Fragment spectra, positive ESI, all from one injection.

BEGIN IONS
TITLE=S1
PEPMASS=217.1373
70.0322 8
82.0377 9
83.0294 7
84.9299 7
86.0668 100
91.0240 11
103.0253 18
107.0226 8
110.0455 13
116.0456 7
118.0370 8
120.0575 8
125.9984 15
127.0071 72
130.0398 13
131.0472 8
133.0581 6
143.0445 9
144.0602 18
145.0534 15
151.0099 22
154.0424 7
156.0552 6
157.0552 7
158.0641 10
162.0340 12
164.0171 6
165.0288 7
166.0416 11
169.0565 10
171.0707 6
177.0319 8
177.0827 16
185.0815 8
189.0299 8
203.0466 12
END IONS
Not annotated. Eluted at 79 s.

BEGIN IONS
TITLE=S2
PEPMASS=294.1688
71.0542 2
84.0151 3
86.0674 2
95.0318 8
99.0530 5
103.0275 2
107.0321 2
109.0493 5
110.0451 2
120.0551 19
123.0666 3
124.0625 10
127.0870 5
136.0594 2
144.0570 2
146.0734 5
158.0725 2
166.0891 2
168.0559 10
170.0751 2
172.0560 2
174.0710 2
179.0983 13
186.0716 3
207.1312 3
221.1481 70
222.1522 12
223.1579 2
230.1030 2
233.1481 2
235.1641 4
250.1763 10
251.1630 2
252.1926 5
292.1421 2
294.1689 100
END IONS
Low-mass fragments fit 127.0870 C6H11N2O+, 120.0551 C6H6N3+, 109.0493 C3H9O4+. Eluted at 95 s.

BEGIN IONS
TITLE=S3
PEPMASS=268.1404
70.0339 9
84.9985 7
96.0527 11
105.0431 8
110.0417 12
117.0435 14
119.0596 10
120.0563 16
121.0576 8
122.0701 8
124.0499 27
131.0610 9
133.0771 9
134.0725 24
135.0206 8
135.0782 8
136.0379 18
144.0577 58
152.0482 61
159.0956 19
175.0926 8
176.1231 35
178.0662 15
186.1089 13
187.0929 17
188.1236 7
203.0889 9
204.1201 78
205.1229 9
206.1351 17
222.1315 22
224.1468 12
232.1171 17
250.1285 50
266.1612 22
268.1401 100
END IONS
Ion formula probably C10H22NO7+. This scan alone may not settle the call. Eluted at 120 s.

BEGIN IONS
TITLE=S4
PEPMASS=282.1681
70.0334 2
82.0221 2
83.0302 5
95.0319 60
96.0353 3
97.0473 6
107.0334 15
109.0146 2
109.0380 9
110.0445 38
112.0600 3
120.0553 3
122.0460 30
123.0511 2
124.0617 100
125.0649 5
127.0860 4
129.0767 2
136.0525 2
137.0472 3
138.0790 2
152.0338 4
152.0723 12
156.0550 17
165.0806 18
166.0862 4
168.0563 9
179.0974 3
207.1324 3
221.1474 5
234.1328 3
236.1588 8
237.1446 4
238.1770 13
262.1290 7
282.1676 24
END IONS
Neutral losses: CO2 to 238.1770. Low-mass fragments fit 107.0334 C3H7O4+. Eluted at 85 s.

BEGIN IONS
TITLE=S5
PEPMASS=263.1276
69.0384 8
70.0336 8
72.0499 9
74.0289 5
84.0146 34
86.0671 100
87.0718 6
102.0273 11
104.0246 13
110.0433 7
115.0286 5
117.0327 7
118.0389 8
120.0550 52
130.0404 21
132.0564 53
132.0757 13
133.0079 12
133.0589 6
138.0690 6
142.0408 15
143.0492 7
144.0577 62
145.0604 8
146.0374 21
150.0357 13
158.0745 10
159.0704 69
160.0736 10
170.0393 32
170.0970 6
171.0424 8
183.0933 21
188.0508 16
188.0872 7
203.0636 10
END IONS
Low-mass fragments fit 170.0970 C12H12N+, 120.0550 C6H6N3+. Eluted at 53 s.

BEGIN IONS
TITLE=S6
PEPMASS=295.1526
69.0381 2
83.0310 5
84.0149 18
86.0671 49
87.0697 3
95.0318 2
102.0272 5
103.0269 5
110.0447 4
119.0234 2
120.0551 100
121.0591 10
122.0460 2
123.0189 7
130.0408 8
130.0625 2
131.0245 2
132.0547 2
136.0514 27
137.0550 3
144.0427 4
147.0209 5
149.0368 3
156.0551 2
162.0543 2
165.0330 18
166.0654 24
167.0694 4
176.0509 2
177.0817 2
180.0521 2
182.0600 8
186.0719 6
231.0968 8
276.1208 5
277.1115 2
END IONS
Low-mass fragments fit 120.0551 C6H6N3+. Eluted at 51 s.

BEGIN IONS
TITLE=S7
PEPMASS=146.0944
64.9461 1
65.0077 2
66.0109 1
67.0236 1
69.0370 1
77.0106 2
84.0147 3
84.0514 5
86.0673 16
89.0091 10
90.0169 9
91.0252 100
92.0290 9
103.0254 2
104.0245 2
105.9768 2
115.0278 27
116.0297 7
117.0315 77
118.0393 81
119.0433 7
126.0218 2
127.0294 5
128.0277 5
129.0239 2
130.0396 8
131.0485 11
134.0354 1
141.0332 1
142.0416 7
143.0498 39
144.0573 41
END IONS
Unknown. Eluted at 49 s.

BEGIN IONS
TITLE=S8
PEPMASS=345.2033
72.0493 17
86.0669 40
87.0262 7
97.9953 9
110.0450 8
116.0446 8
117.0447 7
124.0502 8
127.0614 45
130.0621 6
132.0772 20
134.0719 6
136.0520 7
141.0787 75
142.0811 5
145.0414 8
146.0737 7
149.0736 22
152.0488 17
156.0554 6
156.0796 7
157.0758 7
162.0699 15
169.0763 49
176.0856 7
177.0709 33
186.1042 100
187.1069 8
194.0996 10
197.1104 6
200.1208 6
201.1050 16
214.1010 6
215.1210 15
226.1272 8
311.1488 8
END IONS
Low-mass fragments fit 157.0758 C10H9N2+, 156.0554 C9H6N3+, 124.0502 C5H6N3O+, 117.0447 C7H5N2+. Eluted at 128 s.

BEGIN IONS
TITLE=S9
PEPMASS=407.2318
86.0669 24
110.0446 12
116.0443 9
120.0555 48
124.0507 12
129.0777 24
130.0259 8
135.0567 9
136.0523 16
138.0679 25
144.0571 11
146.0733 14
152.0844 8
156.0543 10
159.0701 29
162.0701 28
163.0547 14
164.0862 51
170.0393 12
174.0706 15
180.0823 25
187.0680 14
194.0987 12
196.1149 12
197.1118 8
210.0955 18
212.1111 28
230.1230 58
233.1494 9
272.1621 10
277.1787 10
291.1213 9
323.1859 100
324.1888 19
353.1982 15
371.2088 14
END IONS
Neutral losses: 2 H2O to 371.2088, 3 H2O to 353.1982. Low-mass fragments fit 120.0555 C6H6N3+. Eluted at 151 s.

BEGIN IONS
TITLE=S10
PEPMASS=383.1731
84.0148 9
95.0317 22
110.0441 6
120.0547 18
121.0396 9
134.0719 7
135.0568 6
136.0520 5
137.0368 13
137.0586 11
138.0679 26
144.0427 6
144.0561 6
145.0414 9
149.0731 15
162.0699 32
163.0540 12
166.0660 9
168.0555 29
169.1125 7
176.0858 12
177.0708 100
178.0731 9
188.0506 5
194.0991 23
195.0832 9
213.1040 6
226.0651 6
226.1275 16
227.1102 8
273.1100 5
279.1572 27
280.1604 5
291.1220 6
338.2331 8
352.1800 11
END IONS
Low-mass fragments fit 168.0555 C10H6N3+, 166.0660 C12H8N+, 120.0547 C6H6N3+. Eluted at 63 s.

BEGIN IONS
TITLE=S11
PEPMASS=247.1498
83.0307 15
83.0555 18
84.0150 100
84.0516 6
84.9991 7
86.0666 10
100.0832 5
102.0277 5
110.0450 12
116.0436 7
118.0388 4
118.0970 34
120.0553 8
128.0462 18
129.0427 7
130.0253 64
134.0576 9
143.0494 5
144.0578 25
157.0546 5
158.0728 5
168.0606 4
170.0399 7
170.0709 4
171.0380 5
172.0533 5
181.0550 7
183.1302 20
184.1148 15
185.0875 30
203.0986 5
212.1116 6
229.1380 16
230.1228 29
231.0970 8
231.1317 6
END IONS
Neutral losses: NH3 to 230.1228, H2O to 229.1380. Low-mass fragments fit 118.0970 C4H12N3O+. Eluted at 56 s.

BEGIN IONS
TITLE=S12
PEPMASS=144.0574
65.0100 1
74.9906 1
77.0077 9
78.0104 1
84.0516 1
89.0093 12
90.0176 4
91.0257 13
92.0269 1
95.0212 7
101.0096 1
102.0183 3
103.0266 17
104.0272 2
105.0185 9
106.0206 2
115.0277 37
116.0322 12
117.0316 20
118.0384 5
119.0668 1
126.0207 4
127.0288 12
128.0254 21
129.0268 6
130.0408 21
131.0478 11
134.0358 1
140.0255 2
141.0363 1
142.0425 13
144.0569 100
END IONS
Unassigned. Eluted at 93 s.

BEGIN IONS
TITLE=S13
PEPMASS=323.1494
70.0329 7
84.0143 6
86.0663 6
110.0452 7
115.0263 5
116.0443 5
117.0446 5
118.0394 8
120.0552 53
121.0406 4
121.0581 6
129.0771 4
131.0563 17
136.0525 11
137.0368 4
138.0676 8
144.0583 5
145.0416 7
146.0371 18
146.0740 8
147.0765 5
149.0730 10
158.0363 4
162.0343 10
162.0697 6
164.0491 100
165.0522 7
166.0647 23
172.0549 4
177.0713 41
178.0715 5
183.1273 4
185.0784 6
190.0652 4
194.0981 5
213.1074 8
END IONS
Low-mass fragments fit 147.0765 C5H11N2O3+, 120.0552 C6H6N3+, 118.0394 C6H4N3+. Eluted at 74 s.

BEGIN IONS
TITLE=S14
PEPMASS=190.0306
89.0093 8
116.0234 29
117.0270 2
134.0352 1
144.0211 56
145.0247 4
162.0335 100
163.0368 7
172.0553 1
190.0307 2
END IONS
Likely calcium adduct ion: CaC6H13NOCl+. Eluted at 75 s.

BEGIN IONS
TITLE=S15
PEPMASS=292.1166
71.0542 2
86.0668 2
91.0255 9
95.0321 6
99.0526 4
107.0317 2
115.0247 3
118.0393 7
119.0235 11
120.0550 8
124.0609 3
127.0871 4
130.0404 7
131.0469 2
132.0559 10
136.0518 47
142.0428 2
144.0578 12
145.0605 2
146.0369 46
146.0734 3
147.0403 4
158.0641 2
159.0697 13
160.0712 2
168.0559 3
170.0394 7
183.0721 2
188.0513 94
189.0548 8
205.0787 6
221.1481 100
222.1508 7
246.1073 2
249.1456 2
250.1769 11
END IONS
Low-mass fragments fit 120.0550 C6H6N3+, 118.0393 C6H4N3+. Eluted at 82 s.

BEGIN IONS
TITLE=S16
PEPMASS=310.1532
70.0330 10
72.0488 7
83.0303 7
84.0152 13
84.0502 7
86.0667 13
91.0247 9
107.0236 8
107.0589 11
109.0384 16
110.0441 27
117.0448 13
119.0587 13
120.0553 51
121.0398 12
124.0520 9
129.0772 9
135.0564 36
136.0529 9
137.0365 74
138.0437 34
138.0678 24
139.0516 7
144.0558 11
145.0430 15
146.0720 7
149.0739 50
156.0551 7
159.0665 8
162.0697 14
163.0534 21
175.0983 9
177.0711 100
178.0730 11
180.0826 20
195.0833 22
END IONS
Low-mass fragments fit 156.0551 C9H6N3+, 120.0553 C6H6N3+, 117.0448 C7H5N2+. Eluted at 146 s.

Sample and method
Source given for the study: Several mushrooms species
Mass spectrometer: impact HD
Sample: material: mushroom fruiting body tissue; setting: wild collected, mushroom festival, rural; extract: methanol
Project: Mount Pisgah Mushrooms 2019 Samples
